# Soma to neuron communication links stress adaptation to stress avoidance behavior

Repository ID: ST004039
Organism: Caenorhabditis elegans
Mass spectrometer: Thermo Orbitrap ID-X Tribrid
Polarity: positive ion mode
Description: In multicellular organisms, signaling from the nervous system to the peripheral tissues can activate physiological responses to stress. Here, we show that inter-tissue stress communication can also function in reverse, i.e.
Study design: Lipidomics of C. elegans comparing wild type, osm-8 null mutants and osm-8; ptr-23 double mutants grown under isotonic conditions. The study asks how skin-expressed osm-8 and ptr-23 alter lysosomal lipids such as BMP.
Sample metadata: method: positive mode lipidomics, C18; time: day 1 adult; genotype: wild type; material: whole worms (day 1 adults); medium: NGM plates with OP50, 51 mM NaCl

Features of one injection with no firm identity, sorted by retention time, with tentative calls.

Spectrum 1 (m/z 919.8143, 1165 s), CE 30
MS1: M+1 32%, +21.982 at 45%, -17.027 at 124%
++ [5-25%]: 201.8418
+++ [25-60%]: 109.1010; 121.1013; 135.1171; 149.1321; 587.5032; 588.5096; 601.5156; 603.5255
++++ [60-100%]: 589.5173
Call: By mass alone: 149.1321 C11H17+, 121.1013 C9H13+, 109.1010 C8H13+. Formula: undetermined. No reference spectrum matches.

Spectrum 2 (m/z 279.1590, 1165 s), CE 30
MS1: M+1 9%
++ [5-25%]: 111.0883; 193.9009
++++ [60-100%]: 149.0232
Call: Tentative composition C16H23O4+. Likely class: Benzene and substituted derivatives. (p = 0.89).
Chance of each structure for C16H22O4 [M+H]+: Dibutyl phthalate, CCCCOC(=O)c1ccccc1C(=O)OCCCC 0.26 | Diisobutyl phthalate, CC(C)COC(=O)c1ccccc1C(=O)OCC(C)C 0.05 | Octyl hydrogen phthalate, CCCCCCCCOC(=O)c1ccccc1C(=O)O 0.04 | MEHP, CCCCC(CC)COC(=O)c1ccccc1C(=O)O 0.04 | something else 0.61
Peak assignments: m/z 149.0232 C8H5O3+

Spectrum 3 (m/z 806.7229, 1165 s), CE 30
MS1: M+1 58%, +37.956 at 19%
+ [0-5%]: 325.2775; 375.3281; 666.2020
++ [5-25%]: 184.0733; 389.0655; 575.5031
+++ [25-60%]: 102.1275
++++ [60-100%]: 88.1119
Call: Tentative composition C50H96NO6+. (p = 0.71).
Peak assignments: m/z 575.5031 C37H67O4+ | m/z 184.0733 C9H12O4+•

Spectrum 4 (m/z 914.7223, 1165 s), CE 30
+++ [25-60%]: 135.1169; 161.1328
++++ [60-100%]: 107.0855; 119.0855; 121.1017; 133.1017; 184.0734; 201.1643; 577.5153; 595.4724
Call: By mass alone: 135.1169 C10H15+, 119.0855 C9H11+, 107.0855 C8H11+. Formula: undetermined. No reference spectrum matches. The spectrum may be mixed.

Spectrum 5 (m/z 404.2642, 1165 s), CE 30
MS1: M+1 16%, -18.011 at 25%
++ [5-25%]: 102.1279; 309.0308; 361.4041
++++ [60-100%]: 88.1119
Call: Tentative composition C20H38NO7+. A better scan would help confirm this. (p = 0.84).
Peak assignments: m/z 102.1279 C6H16N+ | m/z 88.1119 C5H14N+

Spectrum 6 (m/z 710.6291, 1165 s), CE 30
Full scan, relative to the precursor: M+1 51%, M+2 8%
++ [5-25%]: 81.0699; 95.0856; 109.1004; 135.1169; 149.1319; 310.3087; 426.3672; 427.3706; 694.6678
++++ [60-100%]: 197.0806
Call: Likely formula C43H80O6 ([M+NH4]+, ion C43H84NO6+). Likely class: Glycerolipids. A better scan would help confirm this. (p = 0.92).
Peak assignments: m/z 197.0806 C10H13O4+ | m/z 149.1319 C11H17+ | m/z 135.1169 C10H15+ | m/z 109.1004 C8H13+ | m/z 95.0856 C7H11+ | m/z 81.0699 C6H9+

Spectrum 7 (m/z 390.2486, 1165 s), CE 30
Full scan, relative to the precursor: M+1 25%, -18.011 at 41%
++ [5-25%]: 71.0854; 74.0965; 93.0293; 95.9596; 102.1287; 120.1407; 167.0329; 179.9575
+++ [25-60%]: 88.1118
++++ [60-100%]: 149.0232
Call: By mass alone: 88.1118 C5H14N+, 74.0965 C4H12N+, 71.0854 C5H11+. Formula: undetermined. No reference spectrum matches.

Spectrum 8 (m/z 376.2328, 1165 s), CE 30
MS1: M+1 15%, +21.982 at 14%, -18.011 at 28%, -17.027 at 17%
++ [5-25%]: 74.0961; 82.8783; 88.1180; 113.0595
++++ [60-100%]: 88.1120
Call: Tentative composition C18H34NO7+. A better scan would help confirm this. (p = 0.84).
Peak assignments: m/z 113.0595 C6H9O2+ | m/z 88.1120 C5H14N+ | m/z 74.0961 C4H12N+

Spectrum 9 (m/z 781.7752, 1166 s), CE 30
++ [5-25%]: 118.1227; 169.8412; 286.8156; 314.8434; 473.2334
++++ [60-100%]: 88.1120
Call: By mass alone: 118.1227 C6H16NO+, 88.1120 C5H14N+. Formula: undetermined. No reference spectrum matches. The spectrum may be mixed.

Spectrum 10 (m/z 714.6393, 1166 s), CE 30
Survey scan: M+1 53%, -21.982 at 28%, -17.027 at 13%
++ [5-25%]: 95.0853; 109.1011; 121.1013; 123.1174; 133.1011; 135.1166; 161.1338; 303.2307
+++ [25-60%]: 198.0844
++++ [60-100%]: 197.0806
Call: Tentative composition C46H84NO4+. (p = 0.67).
Peak assignments: m/z 303.2307 C20H31O2+ | m/z 197.0806 C10H13O4+ | m/z 135.1166 C10H15+ | m/z 133.1011 C10H13+ | m/z 123.1174 C9H15+ | m/z 121.1013 C9H13+ | m/z 109.1011 C8H13+ | m/z 95.0853 C7H11+

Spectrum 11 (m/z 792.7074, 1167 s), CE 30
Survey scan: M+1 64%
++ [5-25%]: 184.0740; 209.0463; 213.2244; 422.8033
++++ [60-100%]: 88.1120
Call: Tentative composition C49H94NO6+. (p = 0.51).
Peak assignments: m/z 88.1120 C5H14N+

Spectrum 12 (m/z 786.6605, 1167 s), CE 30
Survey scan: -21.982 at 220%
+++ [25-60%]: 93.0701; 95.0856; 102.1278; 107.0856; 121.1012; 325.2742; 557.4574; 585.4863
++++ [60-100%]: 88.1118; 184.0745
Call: By mass alone: 121.1012 C9H13+, 107.0856 C8H11+, 102.1278 C6H16N+, 95.0856 C7H11+, 93.0701 C7H9+, 88.1118 C5H14N+. Formula: undetermined. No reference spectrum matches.

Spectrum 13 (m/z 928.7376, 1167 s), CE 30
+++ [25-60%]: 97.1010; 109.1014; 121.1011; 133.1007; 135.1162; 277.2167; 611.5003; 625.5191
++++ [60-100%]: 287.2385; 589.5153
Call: Tentative composition C55H103KNO7+. This ion alone may not settle the call. (p = 0.78) The spectrum may be mixed.
Peak assignments: m/z 625.5191 C39H72KNO2+• | m/z 611.5003 C35H72KO5+ | m/z 277.2167 C18H29O2+ | m/z 135.1162 C10H15+ | m/z 133.1007 C10H13+ | m/z 121.1011 C9H13+ | m/z 109.1014 C8H13+ | m/z 97.1010 C7H13+

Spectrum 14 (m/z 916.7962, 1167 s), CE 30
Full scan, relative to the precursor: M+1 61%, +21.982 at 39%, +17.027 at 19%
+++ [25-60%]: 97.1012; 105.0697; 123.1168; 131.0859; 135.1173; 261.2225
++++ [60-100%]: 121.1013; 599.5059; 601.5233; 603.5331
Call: Tentative composition C57H106NO7+. (p = 0.71).
Peak assignments: m/z 603.5331 C39H71O4+ | m/z 135.1173 C10H15+ | m/z 131.0859 C10H11+ | m/z 123.1168 C9H15+ | m/z 121.1013 C9H13+ | m/z 105.0697 C8H9+ | m/z 97.1012 C7H13+

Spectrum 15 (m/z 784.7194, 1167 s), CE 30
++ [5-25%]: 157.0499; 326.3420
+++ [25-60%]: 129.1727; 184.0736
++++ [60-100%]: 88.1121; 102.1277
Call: By mass alone: 102.1277 C6H16N+, 88.1121 C5H14N+. Formula: undetermined. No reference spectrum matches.

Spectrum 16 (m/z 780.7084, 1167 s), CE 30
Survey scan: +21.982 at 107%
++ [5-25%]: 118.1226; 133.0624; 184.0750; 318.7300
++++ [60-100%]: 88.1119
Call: Tentative composition C48H94NO6+. (p = 0.87).
Peak assignments: m/z 184.0750 C12H10NO+

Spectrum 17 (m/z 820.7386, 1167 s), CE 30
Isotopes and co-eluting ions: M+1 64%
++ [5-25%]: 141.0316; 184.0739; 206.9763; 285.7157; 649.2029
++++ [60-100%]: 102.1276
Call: Tentative composition C51H98NO6+. A better scan would help confirm this. (p = 0.70)

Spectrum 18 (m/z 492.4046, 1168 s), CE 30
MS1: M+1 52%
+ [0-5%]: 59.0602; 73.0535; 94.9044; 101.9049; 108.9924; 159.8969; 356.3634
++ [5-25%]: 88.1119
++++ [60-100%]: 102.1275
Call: Tentative composition C30H54NO4+. (p = 0.65).
Peak assignments: m/z 102.1275 C6H16N+ | m/z 88.1119 C5H14N+

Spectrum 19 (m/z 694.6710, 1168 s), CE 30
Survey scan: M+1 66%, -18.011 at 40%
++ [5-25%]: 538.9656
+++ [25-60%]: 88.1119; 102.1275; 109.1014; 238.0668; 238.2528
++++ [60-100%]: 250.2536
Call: Tentative composition C44H88NO4+. Likely class: Sphingolipids. (p = 0.86).
Peak assignments: m/z 238.2528 C16H32N+ | m/z 109.1014 C8H13+ | m/z 102.1275 C6H16N+ | m/z 88.1119 C5H14N+

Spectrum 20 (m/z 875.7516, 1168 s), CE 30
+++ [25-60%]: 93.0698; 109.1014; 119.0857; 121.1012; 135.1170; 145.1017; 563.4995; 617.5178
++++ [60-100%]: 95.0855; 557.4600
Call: By mass alone: 135.1170 C10H15+, 121.1012 C9H13+, 119.0857 C9H11+, 109.1014 C8H13+, 95.0855 C7H11+, 93.0698 C7H9+. Formula: undetermined. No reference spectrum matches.

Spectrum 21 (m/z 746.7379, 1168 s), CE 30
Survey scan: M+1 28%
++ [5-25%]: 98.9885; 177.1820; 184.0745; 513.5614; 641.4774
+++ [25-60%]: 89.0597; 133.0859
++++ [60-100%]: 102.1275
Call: Tentative composition C49H96NO3+. (p = 0.63).
Peak assignments: m/z 102.1275 C6H16N+

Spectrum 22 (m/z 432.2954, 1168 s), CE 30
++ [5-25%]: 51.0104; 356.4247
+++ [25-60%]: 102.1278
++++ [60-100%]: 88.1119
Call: Tentative composition C22H42NO7+. A better scan would help confirm this. (p = 0.71) The spectrum may be mixed.
Peak assignments: m/z 102.1278 C6H16N+ | m/z 88.1119 C5H14N+

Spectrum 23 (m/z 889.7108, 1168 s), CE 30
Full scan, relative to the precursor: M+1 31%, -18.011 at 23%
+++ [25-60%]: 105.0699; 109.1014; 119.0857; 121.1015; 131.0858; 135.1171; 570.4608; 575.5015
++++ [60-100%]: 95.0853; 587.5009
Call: Composition C57H94NO6+; not identified further. Likely class: Glycerolipids. What was isolated is the M+1 isotope of that ion. (p = 0.98)

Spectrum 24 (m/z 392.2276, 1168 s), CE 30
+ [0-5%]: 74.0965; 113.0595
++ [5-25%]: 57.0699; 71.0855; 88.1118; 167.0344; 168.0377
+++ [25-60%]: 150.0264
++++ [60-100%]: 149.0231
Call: Tentative composition C18H34NO8+. This ion alone may not settle the call. (p = 0.64) The spectrum may be mixed.
Peak assignments: m/z 167.0344 C8H7O4+ | m/z 149.0231 C8H5O3+ | m/z 88.1118 C5H14N+ | m/z 71.0855 C5H11+ | m/z 57.0699 C4H9+

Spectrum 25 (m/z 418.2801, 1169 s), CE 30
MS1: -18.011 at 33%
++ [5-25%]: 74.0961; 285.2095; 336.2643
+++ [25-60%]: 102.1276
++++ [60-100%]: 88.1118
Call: Tentative composition C21H40NO7+. A better scan would help confirm this. (p = 0.83).
Peak assignments: m/z 102.1276 C6H16N+ | m/z 88.1118 C5H14N+ | m/z 74.0961 C4H12N+

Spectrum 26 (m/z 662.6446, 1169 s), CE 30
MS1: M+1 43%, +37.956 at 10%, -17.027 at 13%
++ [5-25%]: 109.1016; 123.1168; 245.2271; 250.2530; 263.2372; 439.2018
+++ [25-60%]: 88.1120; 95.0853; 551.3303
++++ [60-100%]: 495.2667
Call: Composition C43H84NO3+; not identified further. A better scan would help confirm this.

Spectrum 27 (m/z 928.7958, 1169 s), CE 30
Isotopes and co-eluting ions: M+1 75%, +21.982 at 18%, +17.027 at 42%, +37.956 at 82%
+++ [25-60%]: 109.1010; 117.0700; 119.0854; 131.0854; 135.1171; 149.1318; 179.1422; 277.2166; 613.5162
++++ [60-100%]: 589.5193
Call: Tentative composition C58H106NO7+. A better scan would help confirm this. (p = 0.70).
Peak assignments: m/z 613.5162 C40H69O4+ | m/z 589.5193 C38H69O4+ | m/z 277.2166 C18H29O2+ | m/z 179.1422 C12H19O+ | m/z 149.1318 C11H17+ | m/z 135.1171 C10H15+ | m/z 131.0854 C10H11+ | m/z 119.0854 C9H11+ | m/z 117.0700 C9H9+ | m/z 109.1010 C8H13+

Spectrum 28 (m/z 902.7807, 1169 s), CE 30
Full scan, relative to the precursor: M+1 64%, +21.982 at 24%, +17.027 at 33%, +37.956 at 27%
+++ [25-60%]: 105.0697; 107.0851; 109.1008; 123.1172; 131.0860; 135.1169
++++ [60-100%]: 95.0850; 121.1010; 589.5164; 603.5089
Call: Tentative composition C56H104NO7+. Likely class: Glycerolipids. A better scan would help confirm this. (p = 0.89).
Peak assignments: m/z 589.5164 C38H69O4+ | m/z 135.1169 C10H15+ | m/z 131.0860 C10H11+ | m/z 123.1172 C9H15+ | m/z 121.1010 C9H13+ | m/z 109.1008 C8H13+ | m/z 107.0851 C8H11+ | m/z 105.0697 C8H9+ | m/z 95.0850 C7H11+

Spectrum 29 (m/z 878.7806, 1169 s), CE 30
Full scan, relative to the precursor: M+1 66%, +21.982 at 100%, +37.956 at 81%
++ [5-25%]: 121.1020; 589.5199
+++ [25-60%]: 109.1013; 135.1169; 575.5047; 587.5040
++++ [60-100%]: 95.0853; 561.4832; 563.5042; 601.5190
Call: Tentative composition C54H104NO7+.

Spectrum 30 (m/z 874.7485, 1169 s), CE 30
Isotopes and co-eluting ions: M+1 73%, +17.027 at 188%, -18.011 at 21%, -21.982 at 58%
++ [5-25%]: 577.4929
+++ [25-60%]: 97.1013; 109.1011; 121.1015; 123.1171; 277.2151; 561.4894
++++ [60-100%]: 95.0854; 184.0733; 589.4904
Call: By mass alone: 109.1011 C8H13+, 97.1013 C7H13+, 95.0854 C7H11+. Formula: undetermined. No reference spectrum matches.

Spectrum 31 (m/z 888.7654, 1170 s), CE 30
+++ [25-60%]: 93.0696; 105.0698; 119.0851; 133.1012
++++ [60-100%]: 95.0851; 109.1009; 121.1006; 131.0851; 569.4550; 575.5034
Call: Tentative composition C55H102NO7+. Likely class: Glycerolipids. A better scan would help confirm this. (p = 0.87) The spectrum may be mixed.
Peak assignments: m/z 575.5034 C37H67O4+ | m/z 133.1012 C10H13+ | m/z 131.0851 C10H11+ | m/z 121.1006 C9H13+ | m/z 119.0851 C9H11+ | m/z 109.1009 C8H13+ | m/z 105.0698 C8H9+ | m/z 95.0851 C7H11+ | m/z 93.0696 C7H9+

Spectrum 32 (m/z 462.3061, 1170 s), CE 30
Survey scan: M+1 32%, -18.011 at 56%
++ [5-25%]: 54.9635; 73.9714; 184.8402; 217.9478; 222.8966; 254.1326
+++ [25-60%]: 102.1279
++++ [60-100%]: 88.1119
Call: By mass alone: 102.1279 C6H16N+, 88.1119 C5H14N+. Formula candidates: C23H44NO8+ (44% of fragment height). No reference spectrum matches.

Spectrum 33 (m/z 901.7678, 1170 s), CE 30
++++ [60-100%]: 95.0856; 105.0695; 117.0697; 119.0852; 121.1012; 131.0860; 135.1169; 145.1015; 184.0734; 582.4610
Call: By mass alone: 135.1169 C10H15+, 121.1012 C9H13+, 119.0852 C9H11+, 117.0697 C9H9+, 105.0695 C8H9+, 95.0856 C7H11+. Formula: undetermined. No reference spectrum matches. The spectrum may be mixed.

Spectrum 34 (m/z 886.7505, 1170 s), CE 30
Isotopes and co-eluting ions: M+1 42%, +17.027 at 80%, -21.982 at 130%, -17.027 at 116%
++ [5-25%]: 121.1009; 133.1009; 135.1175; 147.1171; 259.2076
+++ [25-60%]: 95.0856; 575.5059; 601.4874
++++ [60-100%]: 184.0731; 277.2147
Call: By mass alone: 133.1009 C10H13+, 121.1009 C9H13+, 95.0856 C7H11+. Formula: undetermined. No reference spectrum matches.
